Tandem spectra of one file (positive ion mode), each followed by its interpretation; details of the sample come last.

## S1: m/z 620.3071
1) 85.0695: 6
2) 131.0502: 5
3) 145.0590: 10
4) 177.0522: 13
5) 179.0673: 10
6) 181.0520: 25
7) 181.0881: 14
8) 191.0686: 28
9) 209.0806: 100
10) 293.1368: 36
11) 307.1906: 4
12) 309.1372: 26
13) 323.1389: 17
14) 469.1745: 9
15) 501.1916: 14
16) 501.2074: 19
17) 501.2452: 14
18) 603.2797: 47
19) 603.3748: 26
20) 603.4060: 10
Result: Precursor loses NH3 to 603.2797. No confident formula. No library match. tR 6.7 min.

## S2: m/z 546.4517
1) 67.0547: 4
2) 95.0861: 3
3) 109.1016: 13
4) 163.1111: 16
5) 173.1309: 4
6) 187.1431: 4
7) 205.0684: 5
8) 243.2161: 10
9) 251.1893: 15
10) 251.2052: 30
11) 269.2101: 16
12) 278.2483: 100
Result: Ion formula probably C34H60NO4+. tR 6.7 min.
Assigned peaks: m/z 278.2483 C18H32NO+; m/z 269.2101 C16H29O3+; m/z 163.1111 C11H15O+; m/z 109.1016 C8H13+

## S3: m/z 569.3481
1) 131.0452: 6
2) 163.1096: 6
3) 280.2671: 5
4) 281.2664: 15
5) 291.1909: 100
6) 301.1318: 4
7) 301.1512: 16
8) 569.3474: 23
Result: Ion formula probably C32H50NaO7+. Another ion of the same compound would help confirm this. tR 6.7 min.

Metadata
Source given for the study: unidentified soil organisms
Acquired on: TripleTOF 5600
Material: soil
Method: positive mode, TripleTOF 5600
Project: Nitrogen deposition soil samples
Tags: untargeted soil metabolomics
Repository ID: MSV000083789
